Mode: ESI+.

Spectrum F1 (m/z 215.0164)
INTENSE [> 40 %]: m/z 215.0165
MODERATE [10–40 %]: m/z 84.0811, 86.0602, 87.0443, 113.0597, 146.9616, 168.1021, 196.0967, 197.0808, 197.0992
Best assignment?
Small ions: 87.0443 C4H7O2+. Formula: undetermined. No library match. tR 7.1 min.

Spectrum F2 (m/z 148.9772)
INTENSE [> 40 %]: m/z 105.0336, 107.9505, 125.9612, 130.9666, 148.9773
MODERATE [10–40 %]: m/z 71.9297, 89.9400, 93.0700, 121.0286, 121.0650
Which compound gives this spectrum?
Reads as iron adduct ion (FeC2H7NO3+). tR 7.2 min.

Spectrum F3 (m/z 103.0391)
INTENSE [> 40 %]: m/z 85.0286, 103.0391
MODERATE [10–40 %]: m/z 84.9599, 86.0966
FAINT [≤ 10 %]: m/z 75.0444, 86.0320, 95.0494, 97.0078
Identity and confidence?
Losses from the precursor: H2O to 85.0286, CO to 75.0444. Small ions: 85.0286 C4H5O2+, 75.0444 C3H7O2+. Formula: undetermined. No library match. tR 7.3 min.

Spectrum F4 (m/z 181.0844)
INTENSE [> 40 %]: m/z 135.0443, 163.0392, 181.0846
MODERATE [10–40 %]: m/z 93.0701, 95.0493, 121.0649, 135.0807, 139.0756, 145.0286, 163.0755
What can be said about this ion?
Best ion formula, uncertain: C8H14NaO3+. This spectrum alone may not be enough to confirm it. tR 7.3 min.

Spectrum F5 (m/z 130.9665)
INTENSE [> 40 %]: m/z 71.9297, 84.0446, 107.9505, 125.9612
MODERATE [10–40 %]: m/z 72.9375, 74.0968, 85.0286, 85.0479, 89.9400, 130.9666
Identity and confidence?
Likely inorganic or metal-containing ion. tR 7.4 min.

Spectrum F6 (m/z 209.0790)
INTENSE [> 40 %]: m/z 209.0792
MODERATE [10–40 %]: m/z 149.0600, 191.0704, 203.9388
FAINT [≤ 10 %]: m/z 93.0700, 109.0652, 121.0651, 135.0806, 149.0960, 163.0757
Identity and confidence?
Composition C9H14NaO4+; not identified further. This ion alone may not settle the call. tR 7.4 min.

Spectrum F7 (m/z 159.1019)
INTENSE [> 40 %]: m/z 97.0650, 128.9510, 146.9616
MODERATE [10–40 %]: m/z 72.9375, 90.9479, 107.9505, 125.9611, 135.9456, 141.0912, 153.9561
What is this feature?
Losses from the precursor: H2O to 141.0912. Small ions: 141.0912 C8H13O2+, 97.0650 C6H9O+. Formula: undetermined. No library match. tR 7.4 min.

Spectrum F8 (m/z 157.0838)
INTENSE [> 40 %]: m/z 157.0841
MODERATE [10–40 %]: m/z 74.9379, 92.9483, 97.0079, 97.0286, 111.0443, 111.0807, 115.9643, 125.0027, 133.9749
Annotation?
Small ions: 111.0443 C6H7O2+, 97.0286 C5H5O2+. Formula: undetermined. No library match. tR 7.5 min.

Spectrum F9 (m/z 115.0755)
INTENSE [> 40 %]: m/z 73.0651 [C4H9O+ loss of C2H2O], 87.0443 [C4H7O2+ loss of C2H4]
MODERATE [10–40 %]: m/z 74.9379, 87.0079, 92.9483, 97.0287, 97.0650 [C6H9O+ loss of H2O], 115.0755 [precursor]
FAINT [≤ 10 %]: m/z 70.0654, 110.9588
What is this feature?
C6H11O2+; most likely C6H10O2 as [M+H]+. No structure assigned. tR 7.5 min.
Possible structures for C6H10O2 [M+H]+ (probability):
- 31% Ethyl crotonate, CC=CC(=O)OCC
- 3% Ethyl methacrylate, C=C(C)C(=O)OCC
- 66% not listed

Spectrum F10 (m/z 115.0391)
INTENSE [> 40 %]: m/z 115.0392 [precursor]
MODERATE [10–40 %]: m/z 73.0651, 87.0443 [C4H7O2+ loss of CO]
FAINT [≤ 10 %]: m/z 74.9379, 87.0079 [C3H3O3+ loss of C2H4], 88.9686, 92.9482, 97.0286 [C5H5O2+ loss of H2O], 97.0649, 110.9588
Which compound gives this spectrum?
C5H7O3+; most likely C5H6O3 as [M+H]+. No structure assigned. A better scan would help confirm this. tR 7.5 min.
Possible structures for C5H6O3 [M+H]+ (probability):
- 8% 4-hydroxy-2,3-dihydropyran-6-one, O=C1C=C(O)CCO1
- 4% 2,3-dihydro-1,4-dioxepin-5-one, O=C1C=COCCO1
- 4% CC1=C(O)C(=O)CO1
- 84% not listed

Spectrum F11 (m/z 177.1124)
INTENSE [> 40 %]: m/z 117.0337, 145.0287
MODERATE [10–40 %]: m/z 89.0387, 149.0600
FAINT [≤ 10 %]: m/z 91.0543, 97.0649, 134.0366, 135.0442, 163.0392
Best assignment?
C8H17O4+; most likely C8H16O4 as [M+H]+. No structure assigned. Some main peaks are unassigned, so the spectrum may be mixed. tR 7.5 min.

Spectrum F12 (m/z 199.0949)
INTENSE [> 40 %]: m/z 95.0492 [C6H7O+ loss of C2H9NaO3], 199.0947 [precursor]
MODERATE [10–40 %]: m/z 74.0968, 93.0701 [C7H9+ loss of CH7NaO4], 109.0649 [C7H9O+ loss of CH7NaO3], 111.0806 [C7H11O+ loss of CH5NaO3], 135.0806, 139.0756 [C8H11O2+ loss of H5NaO2], 140.0469, 153.0913
Which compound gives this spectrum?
Best ion formula, uncertain: C8H16NaO4+. This ion alone may not settle the call. tR 7.6 min.

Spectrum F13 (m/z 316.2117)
INTENSE [> 40 %]: m/z 102.0915 [C5H12NO+], 316.2125 [precursor]
MODERATE [10–40 %]: m/z 81.0702 [C6H9+], 84.0810 [C5H10N+], 123.1170 [C9H15+ loss of C7H15NO5], 216.1234 [C10H18NO4+ loss of C6H12O]
FAINT [≤ 10 %]: m/z 99.0443 [C5H7O2+], 115.0391 [C5H7O3+], 128.1071 [C7H14NO+ loss of C9H16O4], 159.0656 [C7H11O4+ loss of C9H19NO]
Best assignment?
Tentatively COC(=O)CCC(=O)OCCN1C(C)(C)CC(O)CC1(C)C or a related isomer (C16H29NO5, [M+H]+). tR 7.6 min.
Possible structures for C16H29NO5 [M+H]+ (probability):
- 32% COC(=O)CCC(=O)OCCN1C(C)(C)CC(O)CC1(C)C
- 6% C=C(CC(=O)OC)OOCCN1C(C)(C)CC(O)CC1(C)C
- 5% COC(=O)CCC(=O)OCCN1C(C)(C)CCC(O)C1(C)C
- 3% COC(=O)CCC(=O)OC1CC(C)(C)N(CCO)C(C)(C)C1 (in silico)
- 54% not listed

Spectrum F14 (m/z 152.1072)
INTENSE [> 40 %]: m/z 152.1072 [precursor]
MODERATE [10–40 %]: m/z 109.0524 [C6H7NO+•], 118.0464
FAINT [≤ 10 %]: m/z 96.0809 [C6H10N+ loss of C3H4O], 106.0652 [C7H8N+ loss of C2H6O], 109.0414, 122.0600 [C7H8NO+ loss of C2H6], 124.0758 [C7H10NO+ loss of C2H4], 127.0517, 134.0601
Identity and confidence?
C9H14NO+; most likely C9H13NO as [M+H]+. No structure assigned. tR 7.6 min.

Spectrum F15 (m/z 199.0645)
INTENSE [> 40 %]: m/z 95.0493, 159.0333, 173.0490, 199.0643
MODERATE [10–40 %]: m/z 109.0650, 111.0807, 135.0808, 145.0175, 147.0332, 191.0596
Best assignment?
Reads as calcium adduct ion (CaC8H15O3+). tR 7.6 min.

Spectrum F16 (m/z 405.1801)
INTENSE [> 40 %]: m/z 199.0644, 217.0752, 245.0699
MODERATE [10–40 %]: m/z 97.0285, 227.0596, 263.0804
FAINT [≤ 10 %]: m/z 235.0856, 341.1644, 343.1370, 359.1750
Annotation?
Small ions: 97.0285 C5H5O2+. Tentative formulas, best first: C16H29N4O6S+ (85% of fragment height). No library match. tR 7.7 min.

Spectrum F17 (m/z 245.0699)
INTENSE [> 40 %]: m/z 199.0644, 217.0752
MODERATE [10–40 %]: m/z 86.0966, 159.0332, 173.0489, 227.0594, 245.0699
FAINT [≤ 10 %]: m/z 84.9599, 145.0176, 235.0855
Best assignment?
Likely metal adduct ion. tR 7.7 min.

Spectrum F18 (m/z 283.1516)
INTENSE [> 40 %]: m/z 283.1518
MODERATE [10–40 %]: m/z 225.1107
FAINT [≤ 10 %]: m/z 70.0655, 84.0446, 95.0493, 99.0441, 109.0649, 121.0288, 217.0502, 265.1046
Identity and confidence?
Small ions: 99.0441 C5H7O2+, 84.0446 C4H6NO+, 70.0655 C4H8N+. Possible markers: 70.0655 (proline immonium). Formula: undetermined. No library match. tR 7.7 min.

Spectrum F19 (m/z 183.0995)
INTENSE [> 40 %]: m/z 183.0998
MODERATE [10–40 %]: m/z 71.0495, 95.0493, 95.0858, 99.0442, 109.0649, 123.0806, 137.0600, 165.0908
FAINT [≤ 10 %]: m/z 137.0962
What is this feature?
Best ion formula, uncertain: C6H11N6O+. A better scan would help confirm this. tR 7.8 min.

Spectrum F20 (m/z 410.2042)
INTENSE [> 40 %]: m/z 278.1611 [C13H20N5O2+ loss of C5H8O4]
MODERATE [10–40 %]: m/z 136.0619 [C5H6N5+], 410.2042 [precursor]
FAINT [≤ 10 %]: m/z 260.1507
Annotation?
Best ion formula, uncertain: C18H28N5O6+. Likely class: Purine nucleosides. tR 7.8 min.

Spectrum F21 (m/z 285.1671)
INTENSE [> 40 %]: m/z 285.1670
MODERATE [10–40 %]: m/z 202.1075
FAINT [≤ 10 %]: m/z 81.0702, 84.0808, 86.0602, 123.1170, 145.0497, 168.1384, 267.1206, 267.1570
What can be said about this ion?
Losses from the precursor: H2O to 267.1570. Small ions: 123.1170 C9H15+, 86.0602 C4H8NO+, 84.0808 C5H10N+, 81.0702 C6H9+. Possible markers: 84.0808 (lysine or pipecolate immonium). Formula: undetermined. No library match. tR 7.8 min.

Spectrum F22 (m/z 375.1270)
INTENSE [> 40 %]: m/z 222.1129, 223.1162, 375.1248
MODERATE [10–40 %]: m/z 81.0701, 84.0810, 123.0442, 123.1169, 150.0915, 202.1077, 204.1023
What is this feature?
Small ions: 150.0915 C9H12NO+, 123.1169 C9H15+, 123.0442 C7H7O2+, 84.0810 C5H10N+, 81.0701 C6H9+. Possible markers: 84.0810 (lysine or pipecolate immonium). Formula: undetermined. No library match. tR 7.8 min.

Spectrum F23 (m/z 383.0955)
INTENSE [> 40 %]: m/z 383.0932 [precursor]
MODERATE [10–40 %]: m/z 185.0423 [C6H10NaO5+ loss of C9H10O5], 220.0710 [C10H13NaO4+•], 221.0432 [C9H10NaO5+ loss of C6H10O5], 221.0787 [C10H14NaO4+ loss of C5H6O6]
FAINT [≤ 10 %]: m/z 189.0531 [C9H10NaO3+ loss of C6H10O7], 205.0473 [C9H10NaO4+ loss of C6H10O6]
What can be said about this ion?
Tentatively COc1cc(C(=O)O)cc(CO)c1OC1OC(CO)C(O)C(O)C1O or a related isomer (C15H20O10, [M+Na]+). tR 7.8 min.

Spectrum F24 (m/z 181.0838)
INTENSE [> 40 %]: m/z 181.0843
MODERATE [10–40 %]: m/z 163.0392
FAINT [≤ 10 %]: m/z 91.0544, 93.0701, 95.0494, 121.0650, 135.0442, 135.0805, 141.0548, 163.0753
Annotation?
Best ion formula, uncertain: C8H14NaO3+. This spectrum alone may not be enough to confirm it. tR 7.9 min.

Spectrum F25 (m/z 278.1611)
INTENSE [> 40 %]: m/z 136.0620 [C5H6N5+ loss of C8H14O2], 278.1610 [precursor]
MODERATE [10–40 %]: m/z 260.1505 [C13H18N5O+ loss of H2O]
FAINT [≤ 10 %]: m/z 143.0813 [C6H11N2O2+ loss of C7H9N3], 148.0620 [C6H6N5+ loss of C7H14O2], 160.0620 [C7H6N5+ loss of C6H14O2], 164.0570 [C6H6N5O+ loss of C7H14O], 171.1256, 178.0726 [C7H8N5O+ loss of C6H12O], 230.1404 [C12H16N5+ loss of CH4O2]
Annotation?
Best ion formula, uncertain: C13H20N5O2+. tR 7.9 min.

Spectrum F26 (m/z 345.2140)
INTENSE [> 40 %]: m/z 70.0655 [C4H8N+], 175.1192 [C6H15N4O2+ loss of C9H14O3], 345.2144 [precursor]
MODERATE [10–40 %]: m/z 112.0870 [C5H10N3+], 116.0708 [C5H10NO2+], 123.0442 [C7H7O2+], 130.0975 [C5H12N3O+], 158.0927 [C6H12N3O2+ loss of C9H17NO3], 172.0606 [C7H10NO4+ loss of C8H19N3O], 193.0496
Best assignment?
C15H29N4O5+; most likely C15H28N4O5 as [M+H]+. No structure assigned. A better scan would help confirm this. tR 7.9 min.
Possible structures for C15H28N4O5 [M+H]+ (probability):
- 11% Val-Asn-Ile, CCC(C)C(NC(=O)C(CC(N)=O)NC(=O)C(N)C(C)C)C(=O)O
- 89% not listed

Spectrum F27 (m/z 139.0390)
INTENSE [> 40 %]: m/z 139.0392 [precursor]
MODERATE [10–40 %]: m/z 97.0649, 111.0442 [C6H7O2+ loss of CO]
FAINT [≤ 10 %]: m/z 79.0545, 83.0494 [C5H7O+ loss of C2O2], 93.0336 [C6H5O+ loss of CH2O2], 93.0700, 95.0493 [C6H7O+ loss of CO2], 95.0856, 121.0649
Annotation?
Composition C7H7O3+; not identified further. tR 7.9 min.

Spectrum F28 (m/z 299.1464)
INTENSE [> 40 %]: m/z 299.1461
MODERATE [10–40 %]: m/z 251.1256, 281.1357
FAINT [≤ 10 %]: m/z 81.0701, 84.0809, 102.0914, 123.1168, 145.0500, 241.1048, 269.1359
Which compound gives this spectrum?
Losses from the precursor: H2O to 281.1357, CH2O to 269.1359. Small ions: 123.1168 C9H15+, 102.0914 C5H12NO+, 84.0809 C5H10N+, 81.0701 C6H9+. Formula: undetermined. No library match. tR 7.9 min.

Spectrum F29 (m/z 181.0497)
INTENSE [> 40 %]: m/z 181.0497 [precursor]
MODERATE [10–40 %]: m/z 85.0286 [C4H5O2+ loss of C5H4O2], 95.0492 [C6H7O+ loss of C3H2O3], 135.0806, 163.0392 [C9H7O3+ loss of H2O], 171.0654
FAINT [≤ 10 %]: m/z 82.0415, 93.0700 [C7H9+ loss of C2O4], 97.0649 [C6H9O+ loss of C3O3], 110.0364 [C6H6O2+•]
What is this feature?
[M+H-H2O]+ of C9H10O5; best candidate, uncertain: Syringic acid, COc1cc(C(=O)O)cc(OC)c1O. tR 7.9 min.
Possible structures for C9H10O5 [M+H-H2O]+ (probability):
- 54% Syringic acid, COc1cc(C(=O)O)cc(OC)c1O
- 4% 3-Hydroxy-4,5-dimethoxybenzoic acid, COc1cc(C(=O)O)cc(O)c1OC
- 42% not listed

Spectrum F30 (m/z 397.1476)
INTENSE [> 40 %]: m/z 397.1472 [precursor]
MODERATE [10–40 %]: m/z 234.0865 [C11H15NaO4+•], 235.0945 [C11H16NaO4+ loss of C6H10O5]
FAINT [≤ 10 %]: m/z 70.0655, 185.0424 [C6H10NaO5+], 185.0806 [C9H13O4+], 189.0519 [C9H10NaO3+], 219.0636 [C10H12NaO4+ loss of C7H14O5], 366.1285, 367.1366 [C16H24NaO8+ loss of CH2O]
Identity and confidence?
Tentatively Dihydrosyringin, COc1cc(CCCO)cc(OC)c1OC1OC(CO)C(O)C(O)C1O or a related isomer (C17H26O9, [M+Na]+). Likely class: Organooxygen compounds. tR 8.0 min.
Possible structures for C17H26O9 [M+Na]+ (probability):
- 54% Dihydrosyringin, COc1cc(CCCO)cc(OC)c1OC1OC(CO)C(O)C(O)C1O
- 46% not listed

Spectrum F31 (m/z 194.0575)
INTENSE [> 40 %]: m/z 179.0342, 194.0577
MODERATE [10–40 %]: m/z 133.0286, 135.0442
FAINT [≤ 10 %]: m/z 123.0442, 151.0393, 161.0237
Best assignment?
Reads as calcium adduct ion (CaC4H14N2O4+). tR 8.0 min.

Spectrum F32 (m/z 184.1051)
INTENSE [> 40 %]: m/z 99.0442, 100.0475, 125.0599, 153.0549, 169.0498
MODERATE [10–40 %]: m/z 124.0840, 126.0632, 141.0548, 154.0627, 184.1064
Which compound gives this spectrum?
Composition C10H15O3+; not identified further. The selected precursor is its M+1 isotope peak. tR 8.1 min.

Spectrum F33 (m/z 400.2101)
INTENSE [> 40 %]: m/z 104.1071 [C5H14NO+], 184.0737 [C5H15NO4P+]
MODERATE [10–40 %]: m/z 86.0966 [C5H12N+], 125.0000 [C2H6O4P+], 400.2061 [precursor]
FAINT [≤ 10 %]: m/z 217.1441 [C11H21O4+ loss of C5H14NO4P], 382.1978 [C16H33NO7P+ loss of H2O]
What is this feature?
Tentatively the lipid LPC 8:0;O (C16H34NO8P, [M+H]+). tR 8.1 min.

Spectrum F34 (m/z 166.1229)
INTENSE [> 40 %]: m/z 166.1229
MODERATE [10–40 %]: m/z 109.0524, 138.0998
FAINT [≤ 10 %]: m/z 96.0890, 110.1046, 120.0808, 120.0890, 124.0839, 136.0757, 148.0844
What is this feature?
Best ion formula, uncertain: C10H16NO+. tR 8.1 min.

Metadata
Organism or sample type: Solanum lycopersicum
MS platform: Q Exactive
Study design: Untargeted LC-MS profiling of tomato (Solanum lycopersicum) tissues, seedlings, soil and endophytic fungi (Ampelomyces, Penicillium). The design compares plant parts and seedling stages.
Sample metadata: material: Core; method: Scherzo column, positive ESI, Q Exactive; extract: methanol-water (1:1)
Title: Tomato Endophyte Positive Mode
